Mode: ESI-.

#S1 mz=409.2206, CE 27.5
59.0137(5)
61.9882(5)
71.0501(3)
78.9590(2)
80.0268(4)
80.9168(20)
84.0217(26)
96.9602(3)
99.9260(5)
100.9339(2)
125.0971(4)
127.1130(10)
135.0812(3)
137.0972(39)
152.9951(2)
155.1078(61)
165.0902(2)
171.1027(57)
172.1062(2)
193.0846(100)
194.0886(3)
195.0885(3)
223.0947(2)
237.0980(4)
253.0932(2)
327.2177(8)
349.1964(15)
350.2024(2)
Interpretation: By mass alone: 171.1027 C9H15O3-, 155.1078 C9H15O2-, 137.0972 C9H13O-, 127.1130 C8H15O-, 59.0137 C2H3O2-. No formula scored well. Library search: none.

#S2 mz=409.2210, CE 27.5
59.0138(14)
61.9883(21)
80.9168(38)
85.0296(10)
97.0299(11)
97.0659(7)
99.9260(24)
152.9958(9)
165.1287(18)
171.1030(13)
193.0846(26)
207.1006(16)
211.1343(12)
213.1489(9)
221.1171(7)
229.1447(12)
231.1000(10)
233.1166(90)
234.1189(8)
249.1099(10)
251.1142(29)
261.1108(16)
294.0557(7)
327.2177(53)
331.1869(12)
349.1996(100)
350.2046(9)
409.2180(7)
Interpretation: Losses from the precursor: C2H4O2 to 349.1996. By mass alone: 171.1030 C9H15O3-, 165.1287 C11H17O-, 97.0659 C6H9O-, 97.0299 C5H5O2-, 85.0296 C4H5O2-, 59.0138 C2H3O2-. No formula scored well. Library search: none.

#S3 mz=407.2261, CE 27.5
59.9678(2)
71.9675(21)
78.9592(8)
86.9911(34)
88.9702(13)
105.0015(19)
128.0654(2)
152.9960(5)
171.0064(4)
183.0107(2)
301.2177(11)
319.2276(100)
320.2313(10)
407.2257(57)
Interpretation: Ranked ion formulas (unconfirmed): C23H35O4S-, score 0.43. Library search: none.

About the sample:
Organism listed for the study: Sagittaria trifolia
MS platform: Q Exactive
Dataset: Reference metabolome of Sagittaria trifolia, several tissues, redundant spectra removed
